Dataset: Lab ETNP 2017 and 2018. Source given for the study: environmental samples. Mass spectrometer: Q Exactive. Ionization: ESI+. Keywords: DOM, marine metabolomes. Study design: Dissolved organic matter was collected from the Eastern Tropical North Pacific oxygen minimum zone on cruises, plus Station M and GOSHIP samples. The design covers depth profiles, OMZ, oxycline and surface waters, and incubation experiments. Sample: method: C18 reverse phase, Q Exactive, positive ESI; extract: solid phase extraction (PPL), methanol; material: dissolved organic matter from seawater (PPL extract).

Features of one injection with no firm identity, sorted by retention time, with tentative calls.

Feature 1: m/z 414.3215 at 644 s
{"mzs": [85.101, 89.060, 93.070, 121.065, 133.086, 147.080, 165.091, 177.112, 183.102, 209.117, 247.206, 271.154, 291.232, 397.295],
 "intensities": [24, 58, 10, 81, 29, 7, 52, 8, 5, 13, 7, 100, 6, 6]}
C23H44NO5+; most likely C23H40O5 as [M+NH4]+. No structure assigned. (p = 1.00).
Chance of each structure for C23H40O5 [M+NH4]+: 30% CCCCCCC(C)(C)c1ccc(OCCOCCOCCOCCO)cc1; 70% other
Peak formulas, by exact mass: 397.295 = C23H41O5+ (NH3 lost); 271.154 = C14H23O5+; 209.117 = C12H17O3+; 183.102 = C10H15O3+; 165.091 = C10H13O2+; 147.080 = C10H11O+; 121.065 = C8H9O+; 93.070 = C7H9+; 85.101 = C6H13+

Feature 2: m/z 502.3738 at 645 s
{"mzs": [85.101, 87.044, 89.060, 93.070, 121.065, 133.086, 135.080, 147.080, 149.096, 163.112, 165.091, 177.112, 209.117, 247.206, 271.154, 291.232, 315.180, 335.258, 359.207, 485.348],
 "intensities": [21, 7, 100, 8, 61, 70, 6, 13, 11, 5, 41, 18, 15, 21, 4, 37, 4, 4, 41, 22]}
[M+NH4]+ of C27H48O7; a weak lead is CCCCCCCCCc1ccc(OCCOCCOCCOCCOCCOCCO)cc1 or something close to it. Likely class: Benzene and substituted derivatives. (p = 0.51).
Chance of each structure for C27H48O7 [M+NH4]+: 21% CCCCCCC(C)(C)c1ccc(OCCOCCOCCOCCOCCOCCO)cc1; 14% CCCCCCCCCc1ccc(OCCOCCOCCOCCOCCOCCO)cc1; 65% other
Peak formulas, by exact mass: 485.348 = C27H49O7+ (NH3 lost); 359.207 = C18H31O7+; 315.180 = C16H27O6+; 271.154 = C14H23O5+; 247.206 = C17H27O+; 209.117 = C12H17O3+; 165.091 = C10H13O2+; 163.112 = C11H15O+; 149.096 = C10H13O+; 147.080 = C10H11O+; 135.080 = C9H11O+; 121.065 = C8H9O+; 93.070 = C7H9+; 87.044 = C4H7O2+; 85.101 = C6H13+

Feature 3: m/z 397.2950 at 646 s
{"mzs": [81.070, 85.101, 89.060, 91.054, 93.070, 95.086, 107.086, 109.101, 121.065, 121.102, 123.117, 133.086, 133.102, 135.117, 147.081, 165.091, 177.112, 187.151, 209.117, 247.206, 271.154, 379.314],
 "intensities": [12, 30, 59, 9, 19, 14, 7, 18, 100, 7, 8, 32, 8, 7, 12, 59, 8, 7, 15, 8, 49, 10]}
C23H41O5+; most likely C23H40O5 as [M+H]+. No structure assigned. (p = 0.85).
Chance of each structure for C23H40O5 [M+H]+: 22% nonoxynol 4, CCCCCCCCCc1ccc(OCCOCCOCCOCCO)cc1; 78% other
Peak formulas, by exact mass: 271.154 = C14H23O5+; 247.206 = C17H27O+; 209.117 = C12H17O3+; 165.091 = C10H13O2+; 147.081 = C10H11O+; 135.117 = C10H15+; 133.102 = C10H13+; 123.117 = C9H15+; 121.102 = C9H13+; 121.065 = C8H9O+; 109.101 = C8H13+; 107.086 = C8H11+; 95.086 = C7H11+; 93.070 = C7H9+; 91.054 = C7H7+; 85.101 = C6H13+; 81.070 = C6H9+

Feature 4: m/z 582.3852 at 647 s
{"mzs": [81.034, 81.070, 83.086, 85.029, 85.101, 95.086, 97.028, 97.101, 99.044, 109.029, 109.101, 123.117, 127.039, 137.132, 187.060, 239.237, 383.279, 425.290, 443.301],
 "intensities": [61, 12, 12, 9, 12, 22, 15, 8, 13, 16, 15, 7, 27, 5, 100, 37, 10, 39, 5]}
[M+NH4]+ of C28H52O11; a weak lead is CCCCCCCCCCCCCCCC(=O)OC1C(O)C(COC(C)=O)OC(OCC(O)C(O)CO)C1O or something close to it. Likely class: Saccharolipids. (p = 0.51).
Peak formulas, by exact mass: 239.237 = C16H31O+; 187.060 = C8H11O5+; 137.132 = C10H17+; 127.039 = C6H7O3+; 123.117 = C9H15+; 109.101 = C8H13+; 109.029 = C6H5O2+; 99.044 = C5H7O2+; 97.101 = C7H13+; 97.028 = C5H5O2+; 95.086 = C7H11+; 85.101 = C6H13+; 85.029 = C4H5O2+; 83.086 = C6H11+; 81.070 = C6H9+; 81.034 = C5H5O+

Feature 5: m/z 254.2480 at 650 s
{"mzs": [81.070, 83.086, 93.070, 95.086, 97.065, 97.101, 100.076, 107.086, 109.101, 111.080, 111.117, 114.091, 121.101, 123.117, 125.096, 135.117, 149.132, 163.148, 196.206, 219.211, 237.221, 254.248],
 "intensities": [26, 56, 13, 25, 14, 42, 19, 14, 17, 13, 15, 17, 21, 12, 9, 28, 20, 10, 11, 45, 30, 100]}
C16H32NO+; most likely C16H31NO as [M+H]+. No structure assigned. Likely class: Fatty Acyls. (p = 0.73).
Peak formulas, by exact mass: 254.248 = C16H32NO+ precursor; 237.221 = C16H29O+ (NH3 lost); 219.211 = C16H27+ (H2O + NH3 lost); 196.206 = C13H26N+ (C3H6O lost); 135.117 = C10H15+; 125.096 = C8H13O+; 123.117 = C9H15+; 121.101 = C9H13+; 114.091 = C6H12NO+; 111.117 = C8H15+; 111.080 = C7H11O+; 109.101 = C8H13+; 107.086 = C8H11+; 100.076 = C5H10NO+; 97.101 = C7H13+; 97.065 = C6H9O+; 95.086 = C7H11+; 93.070 = C7H9+; 83.086 = C6H11+; 81.070 = C6H9+

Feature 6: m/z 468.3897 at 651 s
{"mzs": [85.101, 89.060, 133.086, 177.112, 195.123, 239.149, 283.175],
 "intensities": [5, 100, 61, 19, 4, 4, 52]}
C24H54NO7+; most likely C24H50O7 as [M+NH4]+. No structure assigned. Likely class: Organooxygen compounds. (p = 0.84).
Chance of each structure for C24H50O7 [M+NH4]+: 38% Hexaethylene glycol monododecyl ether, CCCCCCCCCCCCOCCOCCOCCOCCOCCOCCO; 5% CCCCCCCCCCC(C)OCCOCCOCCOCCOCCOCCO (in silico); 57% other
Peak formulas, by exact mass: 283.175 = C12H27O7+; 239.149 = C10H23O6+; 195.123 = C8H19O5+; 85.101 = C6H13+

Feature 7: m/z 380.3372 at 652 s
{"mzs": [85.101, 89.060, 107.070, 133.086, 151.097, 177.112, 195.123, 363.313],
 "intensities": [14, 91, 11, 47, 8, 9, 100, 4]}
[M+NH4]+ of C20H42O5; probably 3,6,9,12-Tetraoxatetracosan-1-ol, CCCCCCCCCCCCOCCOCCOCCOCCO or a near isomer. Likely class: Organooxygen compounds. (p = 0.81).
Chance of each structure for C20H42O5 [M+NH4]+: 81% 3,6,9,12-Tetraoxatetracosan-1-ol, CCCCCCCCCCCCOCCOCCOCCOCCO; 6% 2-[2-[2-[2-(3-methylundecoxy)ethoxy]ethoxy]ethoxy]ethanol, CCCCCCCCC(C)CCOCCOCCOCCOCCO; 13% other
Peak formulas, by exact mass: 195.123 = C8H19O5+; 151.097 = C6H15O4+; 107.070 = C4H11O3+; 85.101 = C6H13+

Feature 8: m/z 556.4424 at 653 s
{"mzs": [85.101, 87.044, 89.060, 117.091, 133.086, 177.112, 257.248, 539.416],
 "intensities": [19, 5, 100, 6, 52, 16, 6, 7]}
[M+NH4]+ of C28H58O9; a weak lead is Octaethylene glycol monododecyl ether, CCCCCCCCCCCCOCCOCCOCCOCCOCCOCCOCCOCCO or something close to it. Likely class: Organooxygen compounds. (p = 0.58).
Chance of each structure for C28H58O9 [M+NH4]+: 58% Octaethylene glycol monododecyl ether, CCCCCCCCCCCCOCCOCCOCCOCCOCCOCCOCCOCCO; 42% other
Peak formulas, by exact mass: 539.416 = C28H59O9+ (NH3 lost); 257.248 = C16H33O2+; 177.112 = C8H17O4+; 133.086 = C6H13O3+; 117.091 = C6H13O2+; 89.060 = C4H9O2+; 87.044 = C4H7O2+; 85.101 = C6H13+

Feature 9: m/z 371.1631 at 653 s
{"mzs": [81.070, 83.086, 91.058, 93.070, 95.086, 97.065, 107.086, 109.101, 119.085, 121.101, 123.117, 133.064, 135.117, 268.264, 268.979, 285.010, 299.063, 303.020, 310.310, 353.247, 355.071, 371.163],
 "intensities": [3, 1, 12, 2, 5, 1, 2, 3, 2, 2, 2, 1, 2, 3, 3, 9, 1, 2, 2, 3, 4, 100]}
Likely siloxane background ion. A better scan would help confirm this. (p = 0.93)

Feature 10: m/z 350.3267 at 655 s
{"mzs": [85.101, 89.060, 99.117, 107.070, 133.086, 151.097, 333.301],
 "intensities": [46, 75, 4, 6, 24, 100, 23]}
[M+NH4]+ of C19H40O4; a weak lead is 2-[2-(2-tridecoxyethoxy)ethoxy]ethanol, CCCCCCCCCCCCCOCCOCCOCCO or something close to it. Likely class: Organooxygen compounds. (p = 0.57).
Chance of each structure for C19H40O4 [M+NH4]+: 57% 2-[2-(2-tridecoxyethoxy)ethoxy]ethanol, CCCCCCCCCCCCCOCCOCCOCCO; 43% other
Peak formulas, by exact mass: 333.301 = C19H41O4+ (NH3 lost); 151.097 = C6H15O4+; 107.070 = C4H11O3+; 99.117 = C7H15+; 85.101 = C6H13+

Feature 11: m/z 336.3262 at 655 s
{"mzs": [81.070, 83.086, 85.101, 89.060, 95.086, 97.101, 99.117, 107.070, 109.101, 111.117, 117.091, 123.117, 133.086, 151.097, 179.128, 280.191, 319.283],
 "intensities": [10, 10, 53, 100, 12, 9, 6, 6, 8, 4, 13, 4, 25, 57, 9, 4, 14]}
Ion formula probably C22H42NO+. A better scan would help confirm this. Some main peaks are unassigned, so the spectrum may be mixed.

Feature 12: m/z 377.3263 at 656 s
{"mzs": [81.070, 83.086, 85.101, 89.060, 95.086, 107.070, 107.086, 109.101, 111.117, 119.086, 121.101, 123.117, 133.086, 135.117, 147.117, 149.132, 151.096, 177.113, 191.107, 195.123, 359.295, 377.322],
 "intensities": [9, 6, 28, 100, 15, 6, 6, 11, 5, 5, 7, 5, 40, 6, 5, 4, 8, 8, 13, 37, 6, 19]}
[M+H]+ of C21H44O5; a weak lead is 2-[2-[2-(2-tridecoxyethoxy)ethoxy]ethoxy]ethanol, CCCCCCCCCCCCCOCCOCCOCCOCCO or something close to it. Likely class: Organooxygen compounds. (p = 0.59).
Chance of each structure for C21H44O5 [M+H]+: 59% 2-[2-[2-(2-tridecoxyethoxy)ethoxy]ethoxy]ethanol, CCCCCCCCCCCCCOCCOCCOCCOCCO; 41% other
Peak formulas, by exact mass: 377.322 = C21H45O5+ precursor; 195.123 = C8H19O5+; 151.096 = C6H15O4+; 149.132 = C11H17+; 147.117 = C11H15+; 135.117 = C10H15+; 123.117 = C9H15+; 121.101 = C9H13+; 119.086 = C9H11+; 111.117 = C8H15+; 109.101 = C8H13+; 107.086 = C8H11+; 107.070 = C4H11O3+; 95.086 = C7H11+; 85.101 = C6H13+; 83.086 = C6H11+; 81.070 = C6H9+

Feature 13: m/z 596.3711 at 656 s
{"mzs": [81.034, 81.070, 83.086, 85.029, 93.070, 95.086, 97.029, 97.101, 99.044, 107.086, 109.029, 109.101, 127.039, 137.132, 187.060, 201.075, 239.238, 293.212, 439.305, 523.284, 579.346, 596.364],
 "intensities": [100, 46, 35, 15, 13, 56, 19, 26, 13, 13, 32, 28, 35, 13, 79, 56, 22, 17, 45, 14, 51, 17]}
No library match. Candidate ion formulas, none certain: C32H55NO7P+ (score 0.43, explains 100%); C31H54N3O6S+ (score 0.12, explains 100%). Neutral losses: NH3 to 579.346. Fragments with one fitting formula: 137.132 C10H17+, 127.039 C6H7O3+, 109.101 C8H13+, 109.029 C6H5O2+, 107.086 C8H11+, 99.044 C5H7O2+, 97.101 C7H13+, 97.029 C5H5O2+, 95.086 C7H11+, 93.070 C7H9+, 85.029 C4H5O2+, 83.086 C6H11+, 81.070 C6H9+, 81.034 C5H5O+.

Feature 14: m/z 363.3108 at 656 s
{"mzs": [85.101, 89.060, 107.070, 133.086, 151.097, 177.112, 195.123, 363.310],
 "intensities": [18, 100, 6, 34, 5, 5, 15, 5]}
[M+H]+ of C20H42O5; a weak lead is 3,6,9,12-Tetraoxatetracosan-1-ol, CCCCCCCCCCCCOCCOCCOCCOCCO or something close to it. Likely class: Organooxygen compounds. (p = 0.58).
Chance of each structure for C20H42O5 [M+H]+: 30% 3,6,9,12-Tetraoxatetracosan-1-ol, CCCCCCCCCCCCOCCOCCOCCOCCO; 3% 2-[2-[2-[2-(3-methylundecoxy)ethoxy]ethoxy]ethoxy]ethanol, CCCCCCCCC(C)CCOCCOCCOCCOCCO; 67% other
Peak formulas, by exact mass: 363.310 = C20H43O5+ precursor; 195.123 = C8H19O5+; 151.097 = C6H15O4+; 107.070 = C4H11O3+; 85.101 = C6H13+

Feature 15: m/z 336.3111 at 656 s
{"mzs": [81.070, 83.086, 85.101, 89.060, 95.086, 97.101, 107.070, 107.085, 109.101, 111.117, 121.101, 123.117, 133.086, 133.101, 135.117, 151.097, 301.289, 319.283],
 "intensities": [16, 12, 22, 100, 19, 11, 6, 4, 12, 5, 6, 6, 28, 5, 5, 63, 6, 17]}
[M+NH4]+ of C18H38O4; probably Triethylene Glycol Monododecyl Ether, CCCCCCCCCCCCOCCOCCOCCO or a near isomer. Likely class: Organooxygen compounds. (p = 0.78).
Chance of each structure for C18H38O4 [M+NH4]+: 78% Triethylene Glycol Monododecyl Ether, CCCCCCCCCCCCOCCOCCOCCO; 3% 2-[2-[2-(3-methylundecoxy)ethoxy]ethoxy]ethanol, CCCCCCCCC(C)CCOCCOCCOCCO; 19% other
Peak formulas, by exact mass: 151.097 = C6H15O4+; 135.117 = C10H15+; 133.101 = C10H13+; 123.117 = C9H15+; 121.101 = C9H13+; 111.117 = C8H15+; 109.101 = C8H13+; 107.085 = C8H11+; 107.070 = C4H11O3+; 97.101 = C7H13+; 95.086 = C7H11+; 85.101 = C6H13+; 83.086 = C6H11+; 81.070 = C6H9+

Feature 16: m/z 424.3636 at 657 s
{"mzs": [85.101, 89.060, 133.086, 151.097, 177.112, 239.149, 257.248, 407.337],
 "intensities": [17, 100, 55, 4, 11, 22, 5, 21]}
[M+NH4]+ of C22H46O6; probably Laureth-5, CCCCCCCCCCCCOCCOCCOCCOCCOCCO or a near isomer. Likely class: Organooxygen compounds. (p = 0.82).
Chance of each structure for C22H46O6 [M+NH4]+: 82% Laureth-5, CCCCCCCCCCCCOCCOCCOCCOCCOCCO; 18% other
Peak formulas, by exact mass: 407.337 = C22H47O6+ (NH3 lost); 239.149 = C10H23O6+; 151.097 = C6H15O4+; 85.101 = C6H13+

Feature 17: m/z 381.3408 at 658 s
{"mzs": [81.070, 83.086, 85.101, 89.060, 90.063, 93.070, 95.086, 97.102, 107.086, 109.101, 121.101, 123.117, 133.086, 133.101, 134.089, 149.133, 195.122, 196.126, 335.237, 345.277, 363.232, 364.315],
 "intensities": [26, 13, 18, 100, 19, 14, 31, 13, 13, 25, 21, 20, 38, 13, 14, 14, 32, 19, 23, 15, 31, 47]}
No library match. No confident formula. Neutral losses: NH3 to 364.315. Fragments with one fitting formula: 149.133 C11H17+, 133.101 C10H13+, 133.086 C6H13O3+, 123.117 C9H15+, 121.101 C9H13+, 109.101 C8H13+, 107.086 C8H11+, 97.102 C7H13+, 95.086 C7H11+, 93.070 C7H9+, 89.060 C4H9O2+, 85.101 C6H13+, 83.086 C6H11+, 81.070 C6H9+. Often a marker: 133.086 (polyethylene glycol unit), 89.060 (polyethylene glycol unit); isomers are possible.

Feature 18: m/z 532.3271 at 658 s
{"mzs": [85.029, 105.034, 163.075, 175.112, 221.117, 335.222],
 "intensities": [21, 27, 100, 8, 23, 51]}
C30H46NO7+; most likely C30H42O7 as [M+NH4]+. No structure assigned. (p = 0.78).
Peak formulas, by exact mass: 335.222 = C20H31O4+; 221.117 = C13H17O3+; 175.112 = C12H15O+; 163.075 = C10H11O2+; 105.034 = C7H5O+; 85.029 = C4H5O2+

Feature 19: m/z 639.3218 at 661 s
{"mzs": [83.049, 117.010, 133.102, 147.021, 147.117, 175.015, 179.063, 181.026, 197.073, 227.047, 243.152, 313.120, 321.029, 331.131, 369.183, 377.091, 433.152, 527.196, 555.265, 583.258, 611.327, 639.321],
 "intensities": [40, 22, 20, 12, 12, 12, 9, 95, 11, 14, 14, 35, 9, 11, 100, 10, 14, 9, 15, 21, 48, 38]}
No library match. No confident formula. Neutral losses: CO to 611.327, C4H8 to 583.258. Fragments with one fitting formula: 147.117 C11H15+, 133.102 C10H13+, 83.049 C5H7O+.

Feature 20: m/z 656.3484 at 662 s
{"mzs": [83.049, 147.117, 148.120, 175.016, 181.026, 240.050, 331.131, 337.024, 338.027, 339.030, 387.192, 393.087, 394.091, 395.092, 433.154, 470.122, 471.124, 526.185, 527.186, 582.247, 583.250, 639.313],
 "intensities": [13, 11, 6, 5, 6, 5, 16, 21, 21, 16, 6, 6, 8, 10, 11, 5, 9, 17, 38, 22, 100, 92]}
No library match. No confident formula. Fragments with one fitting formula: 147.117 C11H15+, 83.049 C5H7O+.

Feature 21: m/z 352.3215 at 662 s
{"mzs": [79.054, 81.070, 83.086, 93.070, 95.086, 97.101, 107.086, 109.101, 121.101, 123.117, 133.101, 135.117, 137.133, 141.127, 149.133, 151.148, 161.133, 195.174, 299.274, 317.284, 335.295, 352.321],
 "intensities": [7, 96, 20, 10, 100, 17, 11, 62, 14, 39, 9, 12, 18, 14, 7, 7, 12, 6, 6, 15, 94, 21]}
Tentatively the lipid FA 22:3 (C22H38O2, [M+NH4]+). (p = 0.55).
Peak formulas, by exact mass: 352.321 = C22H42NO2+ precursor; 335.295 = C22H39O2+ (NH3 lost); 317.284 = C22H37O+ (H2O + NH3 lost); 299.274 = C22H35+ (2 H2O + NH3 lost); 195.174 = C13H23O+; 161.133 = C12H17+; 151.148 = C11H19+; 149.133 = C11H17+; 141.127 = C9H17O+; 137.133 = C10H17+; 135.117 = C10H15+; 133.101 = C10H13+; 123.117 = C9H15+; 121.101 = C9H13+; 109.101 = C8H13+; 107.086 = C8H11+; 97.101 = C7H13+; 95.086 = C7H11+; 93.070 = C7H9+; 83.086 = C6H11+; 81.070 = C6H9+; 79.054 = C6H7+

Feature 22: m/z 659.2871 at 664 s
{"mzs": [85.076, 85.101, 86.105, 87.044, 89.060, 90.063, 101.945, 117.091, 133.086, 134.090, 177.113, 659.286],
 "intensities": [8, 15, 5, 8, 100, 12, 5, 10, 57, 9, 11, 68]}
[M+Na]+ of C33H50O8P2; best candidate, uncertain: CC(C)(C)c1ccc(OP2(=O)OCC3(CO2)COP(=O)(Oc2ccc(C(C)(C)C)cc2C(C)(C)C)OC3)c(C(C)(C)C)c1. This ion alone may not settle the call. (p = 0.60).
Peak formulas, by exact mass: 659.286 = C33H50NaO8P2+ precursor; 117.091 = C6H13O2+; 87.044 = C4H7O2+; 85.101 = C6H13+
